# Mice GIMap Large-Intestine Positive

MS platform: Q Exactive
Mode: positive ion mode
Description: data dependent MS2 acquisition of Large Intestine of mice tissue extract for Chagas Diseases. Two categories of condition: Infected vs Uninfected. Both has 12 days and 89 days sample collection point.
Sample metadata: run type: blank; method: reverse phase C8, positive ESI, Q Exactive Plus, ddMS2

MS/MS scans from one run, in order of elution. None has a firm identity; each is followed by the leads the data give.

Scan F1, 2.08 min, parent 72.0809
53.0390 <2%> | 55.0182 <3%> | 55.0546 <45%> C4H7+ | 56.0499 <2%> C3H6N+ | 57.0577 <12%> | 72.0809 <100%> C4H10N+ (precursor).
Which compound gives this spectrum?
Composition C4H10N+; not identified further. (p = 1.00)

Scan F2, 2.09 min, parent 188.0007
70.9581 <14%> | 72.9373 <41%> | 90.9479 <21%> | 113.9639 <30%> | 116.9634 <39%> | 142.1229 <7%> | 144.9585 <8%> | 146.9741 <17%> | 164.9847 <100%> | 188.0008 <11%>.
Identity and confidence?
Reads as inorganic or metal-containing ion. (p = 0.80)

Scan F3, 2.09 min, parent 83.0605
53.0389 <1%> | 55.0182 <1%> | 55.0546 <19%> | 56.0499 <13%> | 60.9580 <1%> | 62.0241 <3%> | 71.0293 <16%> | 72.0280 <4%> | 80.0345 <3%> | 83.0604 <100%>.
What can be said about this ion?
Ion C4H7N2+, likely [M+H]+ of C4H6N2; structure open.

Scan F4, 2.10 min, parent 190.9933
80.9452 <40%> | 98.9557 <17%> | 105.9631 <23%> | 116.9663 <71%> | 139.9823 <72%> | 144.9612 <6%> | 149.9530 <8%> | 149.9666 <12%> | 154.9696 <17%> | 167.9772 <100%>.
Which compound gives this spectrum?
Reads as inorganic or metal-containing ion. (p = 0.80)

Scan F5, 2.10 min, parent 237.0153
55.0546 <5%> | 61.0110 <59%> C2H5S+ | 69.0702 <4%> | 81.0701 <6%> | 86.0060 <12%> C3H4NS+ | 152.0166 <25%> C7H6NOS+ | 177.0119 <77%> C8H5N2OS+ | 191.0273 <4%> C9H7N2OS+ | 193.9729 <8%> | 237.0156 <100%> C10H9N2OS2+ (precursor).
Identity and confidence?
Tentatively 2-(4,5-dihydro-1,3-thiazol-2-yl)-1,3-benzothiazol-6-ol, Oc1ccc2nc(C3=NCCS3)sc2c1 (C10H8N2OS2, [M+H]+). (p = 0.52).
Structure candidates for C10H8N2OS2 [M+H]+, most likely first: 2-(4,5-dihydro-1,3-thiazol-2-yl)-1,3-benzothiazol-6-ol, Oc1ccc2nc(C3=NCCS3)sc2c1 52% | 2-(4,5-dihydro-1,3-thiazol-2-yl)-1,2-benzothiazol-3-one, O=c1c2ccccc2sn1C1=NCCS1 4% | 2-(4,5-dihydro-1,3-thiazol-2-yl)-1,3-benzothiazol-4-ol, Oc1cccc2sc(C3=NCCS3)nc12 4% | none of these 40%

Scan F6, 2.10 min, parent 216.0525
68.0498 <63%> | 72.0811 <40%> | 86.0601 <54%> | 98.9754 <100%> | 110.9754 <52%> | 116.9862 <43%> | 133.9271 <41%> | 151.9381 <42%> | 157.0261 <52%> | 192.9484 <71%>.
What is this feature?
Small ions: 86.0601 C4H8NO+, 72.0811 C4H10N+, 68.0498 C4H6N+.

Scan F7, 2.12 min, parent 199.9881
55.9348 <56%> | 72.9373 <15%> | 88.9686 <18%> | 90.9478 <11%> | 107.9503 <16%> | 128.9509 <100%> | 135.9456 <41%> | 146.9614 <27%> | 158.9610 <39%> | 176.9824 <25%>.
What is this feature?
Reads as iron adduct ion (FeC5H8N2O3+). (p = 0.95)

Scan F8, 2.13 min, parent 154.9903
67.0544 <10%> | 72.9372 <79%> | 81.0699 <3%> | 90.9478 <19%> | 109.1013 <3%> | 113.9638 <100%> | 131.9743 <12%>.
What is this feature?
Reads as inorganic or metal-containing ion. (p = 0.80)

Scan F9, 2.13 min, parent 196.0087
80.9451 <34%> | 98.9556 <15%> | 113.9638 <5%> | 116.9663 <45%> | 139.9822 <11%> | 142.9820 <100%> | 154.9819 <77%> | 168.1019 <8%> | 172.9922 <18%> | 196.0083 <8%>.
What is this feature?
Reads as inorganic or metal-containing ion. (p = 0.80)

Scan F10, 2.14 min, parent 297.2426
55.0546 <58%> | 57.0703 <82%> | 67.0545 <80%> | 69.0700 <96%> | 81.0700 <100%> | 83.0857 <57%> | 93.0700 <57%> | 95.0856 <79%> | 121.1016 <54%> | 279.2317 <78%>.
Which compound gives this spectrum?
Precursor loses H2O to 279.2317. Small ions: 121.1016 C9H13+, 95.0856 C7H11+, 93.0700 C7H9+, 83.0857 C6H11+, 81.0700 C6H9+, 69.0700 C5H9+, 67.0545 C5H7+, 57.0703 C4H9+, 55.0546 C4H7+.

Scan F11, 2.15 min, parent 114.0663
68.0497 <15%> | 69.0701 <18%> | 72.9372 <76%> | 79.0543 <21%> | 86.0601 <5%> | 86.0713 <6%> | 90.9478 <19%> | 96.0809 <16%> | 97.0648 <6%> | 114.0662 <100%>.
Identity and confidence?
Composition C4H8N3O+; not identified further.

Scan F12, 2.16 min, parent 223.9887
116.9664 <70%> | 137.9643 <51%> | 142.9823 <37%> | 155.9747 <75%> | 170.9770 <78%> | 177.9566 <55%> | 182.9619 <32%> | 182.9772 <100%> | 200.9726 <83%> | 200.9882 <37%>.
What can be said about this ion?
Reads as inorganic or metal-containing ion. (p = 0.80)

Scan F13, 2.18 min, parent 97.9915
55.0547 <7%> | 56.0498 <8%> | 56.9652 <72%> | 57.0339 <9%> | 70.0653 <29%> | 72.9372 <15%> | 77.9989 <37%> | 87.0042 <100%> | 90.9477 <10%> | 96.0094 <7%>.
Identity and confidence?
Reads as magnesium adduct ion (MgC2H4NS+). (p = 0.91)

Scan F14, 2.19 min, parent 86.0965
53.0026 <1%> | 57.0578 <1%> | 58.0655 <2%> C3H8N+ | 68.0498 <1%> | 69.0337 <5%> | 69.0701 <10%> C5H9+ | 86.0965 <100%> C5H12N+ (precursor).
Which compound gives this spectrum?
Ion C5H12N+, likely [M+H]+ of C5H11N; structure open. (p = 0.80).
Structure candidates for C5H11N [M+H]+, most likely first: pentan-2-imine, CCCC(C)=N 6% | Piperidine, C1CCNCC1 6% | none of these 88%

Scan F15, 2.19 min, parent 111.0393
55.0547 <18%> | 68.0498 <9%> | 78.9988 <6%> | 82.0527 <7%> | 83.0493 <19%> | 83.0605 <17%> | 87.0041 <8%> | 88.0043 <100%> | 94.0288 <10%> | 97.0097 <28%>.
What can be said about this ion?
Unassigned.

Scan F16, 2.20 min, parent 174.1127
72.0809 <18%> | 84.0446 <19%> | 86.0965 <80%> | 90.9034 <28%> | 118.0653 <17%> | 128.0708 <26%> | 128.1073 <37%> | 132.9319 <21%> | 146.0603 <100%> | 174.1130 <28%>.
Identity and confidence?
Ion C8H16NO3+, likely [M+H]+ of C8H15NO3; structure open.

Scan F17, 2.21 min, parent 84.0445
55.0546 <2%> | 56.0499 <42%> C3H6N+ | 67.0545 <2%> | 84.0445 <100%> C4H6NO+ (precursor).
Identity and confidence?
Ion C4H6NO+, likely [M+H]+ of C4H5NO; structure open. (p = 0.80)

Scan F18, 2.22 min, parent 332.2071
57.0703 <11%> C4H9+ | 70.0653 <30%> C4H8N+ | 72.0808 <26%> C4H10N+ | 84.0810 <28%> C5H10N+ | 86.0968 <26%> C5H12N+ | 113.0599 <52%> C6H9O2+ | 116.0711 <10%> C5H10NO2+ | 173.1290 <10%> | 272.0756 <10%> | 314.0853 <100%>.
What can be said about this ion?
Ion C16H30NO6+, likely [M+H]+ of C16H29NO6; structure open. A better scan would help confirm this. (p = 0.76).
Structure candidates for C16H29NO6 [M+H]+, most likely first: 3-hydroxyundecanoyl glutamic acid, CCCCCCCCC(O)CC(=O)NC(CCC(=O)O)C(=O)O (in silico) 12% | none of these 88%

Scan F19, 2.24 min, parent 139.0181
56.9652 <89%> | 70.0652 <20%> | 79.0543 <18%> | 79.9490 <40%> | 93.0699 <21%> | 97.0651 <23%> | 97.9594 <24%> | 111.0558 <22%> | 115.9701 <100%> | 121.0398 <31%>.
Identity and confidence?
Unknown.

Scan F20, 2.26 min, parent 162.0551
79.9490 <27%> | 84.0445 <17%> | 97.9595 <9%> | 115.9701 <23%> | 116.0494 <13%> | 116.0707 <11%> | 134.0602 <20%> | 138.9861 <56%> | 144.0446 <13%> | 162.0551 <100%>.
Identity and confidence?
Composition C9H8NO2+; not identified further.

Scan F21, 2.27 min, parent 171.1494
55.0547 <25%> C4H7+ | 72.0445 <89%> C3H6NO+ | 83.0856 <23%> C6H11+ | 84.0445 <17%> C4H6NO+ | 88.9527 <14%> | 89.0710 <80%> C3H9N2O+ | 97.0077 <13%> | 130.0080 <12%> | 130.0499 <12%> | 171.1494 <100%> C9H19N2O+ (precursor).
What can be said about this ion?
Ion C9H19N2O+, likely [M+H]+ of C9H18N2O; structure open. (p = 0.85).
Structure candidates for C9H18N2O [M+H]+, most likely first: 3-Cyclohexyl-1,1-dimethylurea, CN(C)C(=O)NC1CCCCC1 27% | none of these 73%

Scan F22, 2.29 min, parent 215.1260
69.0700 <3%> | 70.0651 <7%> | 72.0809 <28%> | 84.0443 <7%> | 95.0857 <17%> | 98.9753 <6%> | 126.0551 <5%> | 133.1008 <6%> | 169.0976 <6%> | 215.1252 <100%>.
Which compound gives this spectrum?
Small ions: 169.0976 C8H13N2O2+, 95.0857 C7H11+, 72.0809 C4H10N+, 70.0651 C4H8N+, 69.0700 C5H9+. Often a marker: 70.0651 (proline immonium); isomers are possible.

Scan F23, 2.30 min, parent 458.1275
70.0653 <56%> C4H8N+ | 72.0810 <81%> C4H10N+ | 84.0446 <31%> C4H6NO+ | 84.0808 <38%> C5H10N+ | 86.0965 <55%> C5H12N+ | 110.0715 <28%> | 206.1179 <29%> C12H16NO2+ | 380.0957 <66%> C15H19NNaO9+ | 440.1163 <100%> C17H23NNaO11+ | 458.1272 <90%> C17H25NNaO12+ (precursor).
What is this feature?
Ion C17H25NNaO12+, likely [M+Na]+ of C17H25NO12; structure open. Another ion of the same compound would help confirm this. (p = 0.73)

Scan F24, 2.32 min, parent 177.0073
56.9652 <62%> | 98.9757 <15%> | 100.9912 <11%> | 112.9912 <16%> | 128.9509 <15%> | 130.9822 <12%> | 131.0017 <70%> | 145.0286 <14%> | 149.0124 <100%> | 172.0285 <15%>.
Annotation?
Reads as calcium adduct ion (CaC4H9O5+). (p = 0.95)

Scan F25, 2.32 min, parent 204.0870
60.0447 <65%> C2H6NO+ | 69.0336 <18%> C4H5O+ | 84.0445 <73%> C4H6NO+ | 96.0445 <22%> C5H6NO+ | 126.0551 <85%> C6H8NO2+ | 138.0551 <100%> C7H8NO2+ | 139.9823 <39%> | 144.0658 <38%> C6H10NO3+ | 145.0078 <23%> | 163.0181 <31%>.
What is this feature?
Likely N-acetylglucosamine, CC(=O)NC1C(O)OC(CO)C(O)C1O or a close isomer (C8H15NO6, [M+H-H2O]+). Likely class: Organooxygen compounds. (p = 0.75).
Structure candidates, most likely first: N-acetylglucosamine, CC(=O)NC1C(O)OC(CO)C(O)C1O as [M+H-H2O]+ 28% | N-Acetyl-glucopyranosylamine, CC(=O)NC1OC(CO)C(O)C(O)C1O as [M+H-H2O]+ 10% | CC1=NC2C(O1)OC(CO)C(O)C2O as [M+H]+ 4% | none of these 58%

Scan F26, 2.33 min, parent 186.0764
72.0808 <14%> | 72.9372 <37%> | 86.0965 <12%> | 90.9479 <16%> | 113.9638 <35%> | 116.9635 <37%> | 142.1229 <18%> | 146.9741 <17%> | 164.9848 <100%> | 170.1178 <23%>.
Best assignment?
Composition C8H12NO4+; not identified further. A better scan would help confirm this. Some main peaks are unassigned, so the spectrum may be mixed.

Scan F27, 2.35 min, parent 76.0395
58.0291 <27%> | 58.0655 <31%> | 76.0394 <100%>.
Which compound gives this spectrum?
Ion C2H6NO2+, likely [M+H]+ of C2H5NO2; structure open.

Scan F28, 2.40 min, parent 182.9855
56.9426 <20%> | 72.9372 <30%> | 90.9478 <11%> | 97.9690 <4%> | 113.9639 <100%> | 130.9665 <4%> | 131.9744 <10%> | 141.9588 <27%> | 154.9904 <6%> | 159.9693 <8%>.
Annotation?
Reads as inorganic or metal-containing ion. (p = 0.80)

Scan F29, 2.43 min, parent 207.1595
59.0495 <15%> C3H7O+ | 67.0544 <6%> C5H7+ | 73.0649 <100%> C4H9O+ | 91.0543 <6%> C7H7+ | 93.0698 <8%> C7H9+ | 95.0856 <6%> C7H11+ | 105.0698 <6%> C8H9+ | 115.9641 <6%> | 119.0860 <7%> C9H11+ | 147.0641 <11%>.
Annotation?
Ion C10H23O4+, likely [M+H]+ of C10H22O4; structure open. (p = 0.89).
Structure candidates for C10H22O4 [M+H]+, most likely first: COCC(C)OCC(C)OCC(C)O 41% | 2-[2-(2-methoxypropoxy)propoxy]propan-1-ol, COC(C)COC(C)COC(C)CO 8% | 3-[3-(3-methoxypropoxy)propoxy]propan-1-ol, COCCCOCCCOCCCO 5% | none of these 46%

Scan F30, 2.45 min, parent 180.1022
56.9652 <93%> | 97.9916 <30%> | 108.0444 <21%> C6H6NO+ | 120.0810 <38%> C8H10N+ | 121.0649 <19%> C8H9O+ | 134.0600 <21%> C8H8NO+ | 152.0161 <22%> | 152.0709 <34%> C8H10NO2+ | 152.1071 <56%> C9H14NO+ | 180.1014 <100%> C10H14NO2+ (precursor).
What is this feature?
Ion C10H14NO2+, likely [M+H]+ of C10H13NO2; structure open. (p = 0.75).
Structure candidates for C10H13NO2 [M+H]+, most likely first: fusaric acid, CCCCc1ccc(C(=O)O)nc1 15% | none of these 85%
